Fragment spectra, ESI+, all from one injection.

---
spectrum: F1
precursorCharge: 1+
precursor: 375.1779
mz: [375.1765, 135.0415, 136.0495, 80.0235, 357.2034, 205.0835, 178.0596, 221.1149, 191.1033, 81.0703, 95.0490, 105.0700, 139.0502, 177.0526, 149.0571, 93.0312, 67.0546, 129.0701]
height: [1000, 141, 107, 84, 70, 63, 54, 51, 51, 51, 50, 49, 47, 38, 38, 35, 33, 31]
annotation: ["C19H28NaO6+ precursor", "C6H8NaO2+", null, null, null, "C10H14NaO3+", null, "C11H18NaO3+", "C10H16NaO2+", "C6H9+", "C6H7O+", "C8H9+", null, "C8H10NaO3+", "C7H10NaO2+", "C4H6NaO+", "C5H7+", "C10H9+"]
Assignment: Likely formula C19H28O6 ([M+Na]+, ion C19H28NaO6+). (p = 0.81). Observed at 5.0 min.

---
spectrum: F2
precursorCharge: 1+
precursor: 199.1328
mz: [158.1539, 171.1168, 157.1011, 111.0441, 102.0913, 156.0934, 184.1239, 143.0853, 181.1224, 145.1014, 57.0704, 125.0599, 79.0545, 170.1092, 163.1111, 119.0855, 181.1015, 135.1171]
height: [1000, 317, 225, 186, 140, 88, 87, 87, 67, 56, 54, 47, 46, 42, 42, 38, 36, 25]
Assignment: Composition C11H19O3+; not identified further. A better scan would help confirm this. Much of the strong signal is not assigned to this ion. Observed at 4.6 min.

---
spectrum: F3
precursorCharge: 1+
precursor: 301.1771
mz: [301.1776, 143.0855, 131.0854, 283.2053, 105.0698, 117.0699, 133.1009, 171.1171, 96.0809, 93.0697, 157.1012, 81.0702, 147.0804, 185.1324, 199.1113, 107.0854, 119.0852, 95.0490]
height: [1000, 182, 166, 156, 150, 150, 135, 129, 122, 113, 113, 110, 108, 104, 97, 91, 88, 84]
annotation: ["C17H26NaO3+ precursor", "C11H11+", "C10H11+", null, "C8H9+", "C9H9+", "C10H13+", "C13H15+", null, "C7H9+", "C12H13+", "C6H9+", "C10H11O+", "C14H17+", "C14H15O+", "C8H11+", "C9H11+", "C6H7O+"]
Assignment: Ion formula probably C17H26NaO3+. A better scan would help confirm this. (p = 0.81). Observed at 4.8 min.

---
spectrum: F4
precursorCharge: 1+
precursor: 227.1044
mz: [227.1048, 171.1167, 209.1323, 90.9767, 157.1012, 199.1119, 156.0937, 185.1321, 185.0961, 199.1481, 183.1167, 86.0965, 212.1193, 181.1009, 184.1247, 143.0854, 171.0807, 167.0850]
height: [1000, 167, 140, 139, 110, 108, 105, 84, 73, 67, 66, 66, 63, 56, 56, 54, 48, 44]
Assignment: Fragments with one fitting formula: 171.1167 C13H15+, 157.1012 C12H13+, 143.0854 C11H11+, 86.0965 C5H12N+. Formula: undetermined. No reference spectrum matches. Observed at 4.6 min.

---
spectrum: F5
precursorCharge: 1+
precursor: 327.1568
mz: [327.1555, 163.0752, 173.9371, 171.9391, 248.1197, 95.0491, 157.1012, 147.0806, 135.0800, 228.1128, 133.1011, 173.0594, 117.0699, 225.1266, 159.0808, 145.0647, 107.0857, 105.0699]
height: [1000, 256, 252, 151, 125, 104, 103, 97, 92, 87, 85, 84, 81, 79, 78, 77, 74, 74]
annotation: ["C18H24NaO4+ precursor", "C10H11O2+", null, null, null, "C6H7O+", "C12H13+", "C10H11O+", "C9H11O+", "C13H17NaO2+•", "C10H13+", "C11H9O2+", "C9H9+", "C16H17O+", "C11H11O+", "C10H9O+", "C8H11+", "C8H9+"]
Assignment: Ion formula probably C18H24NaO4+. (p = 0.84). Observed at 4.6 min.

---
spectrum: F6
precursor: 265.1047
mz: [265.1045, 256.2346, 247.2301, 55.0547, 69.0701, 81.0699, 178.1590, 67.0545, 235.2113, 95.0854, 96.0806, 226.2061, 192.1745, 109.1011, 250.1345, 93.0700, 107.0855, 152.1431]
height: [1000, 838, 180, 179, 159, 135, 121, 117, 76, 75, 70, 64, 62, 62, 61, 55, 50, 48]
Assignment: Ion formula probably C12H18NaO5+. A better scan would help confirm this. Observed at 4.7 min.

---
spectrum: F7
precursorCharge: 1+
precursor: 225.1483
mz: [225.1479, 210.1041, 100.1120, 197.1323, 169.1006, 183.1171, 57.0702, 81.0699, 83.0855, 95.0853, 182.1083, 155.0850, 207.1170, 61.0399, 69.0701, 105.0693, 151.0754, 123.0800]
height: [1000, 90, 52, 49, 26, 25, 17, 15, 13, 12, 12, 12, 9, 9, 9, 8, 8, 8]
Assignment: Composition C13H21O3+; not identified further. A better scan would help confirm this. Observed at 4.8 min.

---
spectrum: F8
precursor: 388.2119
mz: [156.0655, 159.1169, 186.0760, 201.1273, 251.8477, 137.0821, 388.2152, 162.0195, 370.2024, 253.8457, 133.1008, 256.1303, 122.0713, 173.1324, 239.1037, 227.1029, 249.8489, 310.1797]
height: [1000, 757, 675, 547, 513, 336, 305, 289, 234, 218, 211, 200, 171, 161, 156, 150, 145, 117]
annotation: ["C7H10NO3+", "C12H15+", "C8H12NO4+", "C14H17O+", null, null, "C22H30NO5+ precursor", null, "C22H28NO4+ loss of H2O", null, "C10H13+", "C13H20O5+•", null, "C13H17+", null, null, null, "C20H24NO2+ loss of C2H6O3"]
Assignment: Ion formula probably C22H30NO5+. (p = 0.87). Observed at 4.5 min.

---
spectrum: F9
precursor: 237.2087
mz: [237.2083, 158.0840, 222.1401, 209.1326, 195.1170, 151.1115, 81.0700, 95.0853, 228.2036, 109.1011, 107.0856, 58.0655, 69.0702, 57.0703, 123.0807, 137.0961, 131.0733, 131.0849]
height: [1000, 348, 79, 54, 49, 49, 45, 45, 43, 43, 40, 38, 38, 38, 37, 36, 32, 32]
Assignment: Fragments with one fitting formula: 58.0655 C3H8N+. Formula: undetermined. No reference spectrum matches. Observed at 4.5 min.

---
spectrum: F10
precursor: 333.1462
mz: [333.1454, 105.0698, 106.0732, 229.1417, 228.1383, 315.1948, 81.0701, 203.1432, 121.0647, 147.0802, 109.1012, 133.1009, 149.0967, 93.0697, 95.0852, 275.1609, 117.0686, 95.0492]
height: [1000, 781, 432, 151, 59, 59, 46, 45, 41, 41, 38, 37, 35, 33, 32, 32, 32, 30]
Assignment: Fragments with one fitting formula: 121.0647 C8H9O+, 105.0698 C8H9+, 81.0701 C6H9+. Formula: undetermined. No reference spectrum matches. Observed at 5.0 min.

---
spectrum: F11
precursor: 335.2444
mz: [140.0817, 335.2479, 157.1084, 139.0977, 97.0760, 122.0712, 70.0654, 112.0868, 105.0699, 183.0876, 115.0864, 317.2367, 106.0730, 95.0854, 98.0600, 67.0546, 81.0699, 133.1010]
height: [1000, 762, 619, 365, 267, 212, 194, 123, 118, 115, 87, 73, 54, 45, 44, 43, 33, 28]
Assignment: Candidate ion formulas, none certain: C18H31N4O2+, score 0.89. Top candidate: [M+H]+ of C18H30N4O2. Under C18H31N4O2+: fragments: 183.0876 C7H11N4O2+, 157.1084 C6H13N4O+, 140.0817 C6H10N3O+, 139.0977 C6H11N4+, 122.0712 C6H8N3+, 115.0864 C5H11N2O+, 112.0868 C5H10N3+, 105.0699 C8H9+, 98.0600 C5H8NO+, 97.0760 C5H9N2+, 95.0854 C7H11+, 70.0654 C4H8N+, 67.0546 C5H7+. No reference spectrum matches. Observed at 4.7 min.

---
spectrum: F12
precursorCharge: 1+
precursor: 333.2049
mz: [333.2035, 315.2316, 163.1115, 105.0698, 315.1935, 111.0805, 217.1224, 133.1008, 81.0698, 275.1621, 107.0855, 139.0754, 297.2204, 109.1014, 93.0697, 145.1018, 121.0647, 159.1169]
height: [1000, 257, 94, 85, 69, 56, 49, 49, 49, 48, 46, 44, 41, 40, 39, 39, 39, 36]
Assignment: Neutral losses: H2O to 315.1935. Fragments with one fitting formula: 163.1115 C11H15O+, 159.1169 C12H15+, 139.0754 C8H11O2+, 133.1008 C10H13+, 121.0647 C8H9O+, 111.0805 C7H11O+, 109.1014 C8H13+, 107.0855 C8H11+, 105.0698 C8H9+, 93.0697 C7H9+, 81.0698 C6H9+. Formula: undetermined. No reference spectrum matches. Observed at 4.6 min.

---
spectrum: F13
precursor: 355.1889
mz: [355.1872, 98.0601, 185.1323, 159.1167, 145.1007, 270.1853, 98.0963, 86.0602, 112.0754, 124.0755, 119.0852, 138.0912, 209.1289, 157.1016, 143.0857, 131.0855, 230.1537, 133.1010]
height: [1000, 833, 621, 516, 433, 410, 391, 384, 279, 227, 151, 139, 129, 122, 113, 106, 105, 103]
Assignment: Ion formula probably C20H28NaO4+. A better scan would help confirm this. Observed at 5.0 min.

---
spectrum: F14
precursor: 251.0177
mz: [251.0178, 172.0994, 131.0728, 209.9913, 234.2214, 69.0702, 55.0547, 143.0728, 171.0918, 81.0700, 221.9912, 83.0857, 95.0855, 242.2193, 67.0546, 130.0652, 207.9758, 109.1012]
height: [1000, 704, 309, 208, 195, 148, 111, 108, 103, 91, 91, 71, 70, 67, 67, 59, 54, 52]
annotation: ["C11H12BrN2+ precursor", "C11H12N2+•", "C9H9N+•", "C9H9BrN+ loss of C2H3N", null, "C5H9+", "C4H7+", "C10H9N+•", "C11H11N2+ loss of HBr", "C6H9+", "C10H9BrN+ loss of CH3N", null, "C7H11+", null, "C5H7+", "C9H8N+", "C9H7BrN+ loss of C2H5N", null]
Assignment: Ion formula probably C11H12BrN2+. (p = 0.87). Observed at 5.1 min.
Candidates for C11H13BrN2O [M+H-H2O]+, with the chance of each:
  1-(6-bromo-1H-indol-3-yl)-2-(methylamino)ethanol, CNCC(O)c1c[nH]c2cc(Br)ccc12 (in silico), p=6%
  1-(5-bromo-1H-indol-3-yl)-2-(methylamino)ethanol, CNCC(O)c1c[nH]c2ccc(Br)cc12 (in silico), p=4%
  other, p=90%

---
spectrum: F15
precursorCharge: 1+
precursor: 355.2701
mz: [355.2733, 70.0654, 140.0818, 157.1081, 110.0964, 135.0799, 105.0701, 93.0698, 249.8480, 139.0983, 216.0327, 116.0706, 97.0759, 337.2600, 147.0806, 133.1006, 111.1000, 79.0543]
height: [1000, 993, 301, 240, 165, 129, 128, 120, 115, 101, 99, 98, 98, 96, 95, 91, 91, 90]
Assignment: Candidate ion formulas, none certain: C18H35N4O3+, score 0.74. Top candidate: [M+H]+ of C18H34N4O3. Under C18H35N4O3+: assigned ions: 337.2600 C18H33N4O2+, 157.1081 C6H13N4O+, 147.0806 C10H11O+, 140.0818 C6H10N3O+, 139.0983 C6H11N4+, 135.0799 C9H11O+, 133.1006 C10H13+, 116.0706 C5H10NO2+, 110.0964 C7H12N+, 105.0701 C8H9+, 97.0759 C5H9N2+, 93.0698 C7H9+, 79.0543 C6H7+, 70.0654 C4H8N+. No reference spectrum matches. Observed at 4.7 min.

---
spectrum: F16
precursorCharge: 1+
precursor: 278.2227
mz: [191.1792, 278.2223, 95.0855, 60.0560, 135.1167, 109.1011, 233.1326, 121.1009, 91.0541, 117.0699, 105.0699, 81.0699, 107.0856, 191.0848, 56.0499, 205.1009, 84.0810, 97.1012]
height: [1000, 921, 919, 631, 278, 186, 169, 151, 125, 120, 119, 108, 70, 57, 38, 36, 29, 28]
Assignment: Candidate ion formulas, none certain: C16H28N3O+, score 0.51. Top candidate: [M+H]+ of C16H27N3O. Under C16H28N3O+: fragment formulas: 191.1792 C14H23+, 135.1167 C10H15+, 121.1009 C9H13+, 117.0699 C9H9+, 109.1011 C8H13+, 107.0856 C8H11+, 105.0699 C8H9+, 95.0855 C7H11+, 91.0541 C7H7+, 81.0699 C6H9+. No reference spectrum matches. Observed at 4.7 min.

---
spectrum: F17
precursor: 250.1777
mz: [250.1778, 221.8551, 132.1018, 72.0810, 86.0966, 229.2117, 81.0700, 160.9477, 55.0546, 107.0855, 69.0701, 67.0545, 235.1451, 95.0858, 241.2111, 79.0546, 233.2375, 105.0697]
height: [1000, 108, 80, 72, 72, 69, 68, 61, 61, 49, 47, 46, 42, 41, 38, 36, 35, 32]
annotation: ["C13H25NNaO2+ precursor", null, "C6H14NO2+", "C4H10N+", "C5H12N+", null, "C6H9+", null, "C4H7+", "C8H11+", "C5H9+", "C5H7+", null, "C7H11+", null, "C6H7+", null, "C8H9+"]
Assignment: Likely formula C13H25NO2 ([M+Na]+, ion C13H25NNaO2+). This ion alone may not settle the call. (p = 0.80). Observed at 4.8 min.

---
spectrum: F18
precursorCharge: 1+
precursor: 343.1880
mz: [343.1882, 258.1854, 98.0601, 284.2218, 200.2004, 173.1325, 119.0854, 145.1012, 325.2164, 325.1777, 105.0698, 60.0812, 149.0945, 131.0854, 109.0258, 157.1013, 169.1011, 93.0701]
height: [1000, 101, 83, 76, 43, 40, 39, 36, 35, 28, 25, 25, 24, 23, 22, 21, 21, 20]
annotation: ["C19H28NaO4+ precursor", null, null, null, null, "C13H17+", "C9H11+", "C11H13+", null, "C19H26NaO3+ loss of H2O", "C8H9+", null, "C8H14NaO+", "C10H11+", "C4H6NaO2+", "C12H13+", "C13H13+", "C7H9+"]
Assignment: Likely formula C19H28O4 ([M+Na]+, ion C19H28NaO4+). This ion alone may not settle the call. (p = 0.80). Observed at 4.9 min.

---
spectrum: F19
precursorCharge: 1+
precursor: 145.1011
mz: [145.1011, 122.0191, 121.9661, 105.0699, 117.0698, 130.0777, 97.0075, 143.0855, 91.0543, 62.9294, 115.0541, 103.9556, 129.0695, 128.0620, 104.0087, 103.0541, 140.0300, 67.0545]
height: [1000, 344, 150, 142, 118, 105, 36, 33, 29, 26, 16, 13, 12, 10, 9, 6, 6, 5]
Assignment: Composition C11H13+; not identified further. Observed at 5.0 min.

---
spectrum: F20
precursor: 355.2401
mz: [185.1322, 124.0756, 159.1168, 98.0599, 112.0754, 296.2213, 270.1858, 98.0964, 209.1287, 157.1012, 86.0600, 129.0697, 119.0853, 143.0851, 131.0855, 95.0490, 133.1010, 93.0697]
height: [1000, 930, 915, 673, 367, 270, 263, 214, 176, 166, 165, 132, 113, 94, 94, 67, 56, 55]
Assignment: Fragments with one fitting formula: 159.1168 C12H15+, 157.1012 C12H13+, 143.0851 C11H11+, 133.1010 C10H13+, 131.0855 C10H11+, 129.0697 C10H9+, 124.0756 C7H10NO+, 119.0853 C9H11+, 112.0754 C6H10NO+, 98.0964 C6H12N+, 98.0599 C5H8NO+, 95.0490 C6H7O+, 93.0697 C7H9+, 86.0600 C4H8NO+. Formula: undetermined. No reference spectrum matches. Observed at 4.9 min.

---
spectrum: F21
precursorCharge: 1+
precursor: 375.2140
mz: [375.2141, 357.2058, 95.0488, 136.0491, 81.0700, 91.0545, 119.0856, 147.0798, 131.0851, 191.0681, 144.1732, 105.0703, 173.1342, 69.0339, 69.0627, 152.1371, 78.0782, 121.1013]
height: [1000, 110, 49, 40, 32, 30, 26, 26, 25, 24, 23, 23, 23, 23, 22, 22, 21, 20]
annotation: ["C20H32NaO5+ precursor", null, "C6H7O+", null, "C6H9+", "C7H7+", "C9H11+", "C10H11O+", "C10H11+", "C9H12NaO3+", null, "C8H9+", null, "C4H5O+", null, null, null, "C9H13+"]
Assignment: Composition C20H32NaO5+; not identified further. (p = 0.92). Observed at 4.9 min.

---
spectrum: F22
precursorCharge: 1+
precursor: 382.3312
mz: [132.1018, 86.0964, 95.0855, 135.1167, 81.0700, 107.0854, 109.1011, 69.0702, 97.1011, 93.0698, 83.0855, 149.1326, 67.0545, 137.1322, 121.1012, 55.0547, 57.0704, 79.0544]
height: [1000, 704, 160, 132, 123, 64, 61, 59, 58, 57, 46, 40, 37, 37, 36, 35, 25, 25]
annotation: ["C6H14NO2+", "C5H12N+", "C7H11+", "C10H15+", "C6H9+", "C8H11+", "C8H13+", "C5H9+", "C7H13+", "C7H9+", "C6H11+", null, null, null, null, null, null, null]
Assignment: Likely formula C23H43NO3 ([M+H]+, ion C23H44NO3+). Class: Carboxylic acids and derivatives. (p = 0.94). Observed at 4.8 min.

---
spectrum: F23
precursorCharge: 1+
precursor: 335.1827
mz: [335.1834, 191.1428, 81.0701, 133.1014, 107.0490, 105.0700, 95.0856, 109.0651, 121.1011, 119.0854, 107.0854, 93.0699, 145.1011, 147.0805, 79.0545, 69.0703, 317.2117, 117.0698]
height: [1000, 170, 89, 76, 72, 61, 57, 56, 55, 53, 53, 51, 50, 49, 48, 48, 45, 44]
annotation: ["C17H28NaO5+ precursor", "C13H19O+", "C6H9+", "C10H13+", "C7H7O+", "C8H9+", "C7H11+", "C7H9O+", "C9H13+", "C9H11+", "C8H11+", "C7H9+", "C11H13+", "C10H11O+", "C6H7+", "C5H9+", null, "C9H9+"]
Assignment: Ion formula probably C17H28NaO5+. This ion alone may not settle the call. (p = 0.85). Observed at 5.1 min.

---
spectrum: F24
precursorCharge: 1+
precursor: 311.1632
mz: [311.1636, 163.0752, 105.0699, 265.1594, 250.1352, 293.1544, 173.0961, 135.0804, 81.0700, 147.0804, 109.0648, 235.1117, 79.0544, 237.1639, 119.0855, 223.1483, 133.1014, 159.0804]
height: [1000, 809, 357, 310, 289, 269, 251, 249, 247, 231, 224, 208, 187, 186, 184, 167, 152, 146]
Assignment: Neutral losses: C2H2O3 to 237.1639. Fragments with one fitting formula: 135.0804 C9H11O+, 133.1014 C10H13+, 119.0855 C9H11+, 109.0648 C7H9O+, 105.0699 C8H9+, 81.0700 C6H9+, 79.0544 C6H7+. Formula: undetermined. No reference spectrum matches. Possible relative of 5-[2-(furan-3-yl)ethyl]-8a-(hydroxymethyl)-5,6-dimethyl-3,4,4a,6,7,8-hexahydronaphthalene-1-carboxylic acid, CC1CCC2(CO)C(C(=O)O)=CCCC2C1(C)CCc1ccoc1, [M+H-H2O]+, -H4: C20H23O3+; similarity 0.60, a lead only. Observed at 5.0 min.

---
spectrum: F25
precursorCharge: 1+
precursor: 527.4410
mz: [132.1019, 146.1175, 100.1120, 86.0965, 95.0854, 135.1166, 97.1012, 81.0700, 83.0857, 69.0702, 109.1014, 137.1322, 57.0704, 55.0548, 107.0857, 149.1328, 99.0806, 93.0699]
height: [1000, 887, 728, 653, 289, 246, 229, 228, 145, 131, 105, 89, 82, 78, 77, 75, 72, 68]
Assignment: Candidate ion formulas, none certain: C30H59N2O5+, score 0.51. Under C30H59N2O5+: peaks explained: 149.1328 C11H17+, 146.1175 C7H16NO2+, 137.1322 C10H17+, 135.1166 C10H15+, 132.1019 C6H14NO2+, 109.1014 C8H13+, 107.0857 C8H11+, 100.1120 C6H14N+, 99.0806 C6H11O+, 97.1012 C7H13+, 95.0854 C7H11+, 93.0699 C7H9+, 86.0965 C5H12N+, 83.0857 C6H11+, 81.0700 C6H9+, 69.0702 C5H9+, 57.0704 C4H9+, 55.0548 C4H7+. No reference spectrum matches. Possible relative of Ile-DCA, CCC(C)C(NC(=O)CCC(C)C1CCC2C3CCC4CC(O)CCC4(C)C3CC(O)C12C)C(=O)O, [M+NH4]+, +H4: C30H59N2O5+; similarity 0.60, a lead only. Observed at 5.1 min.

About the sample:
Source given for the study: environmental samples
Acquired on: Q Exactive
Sample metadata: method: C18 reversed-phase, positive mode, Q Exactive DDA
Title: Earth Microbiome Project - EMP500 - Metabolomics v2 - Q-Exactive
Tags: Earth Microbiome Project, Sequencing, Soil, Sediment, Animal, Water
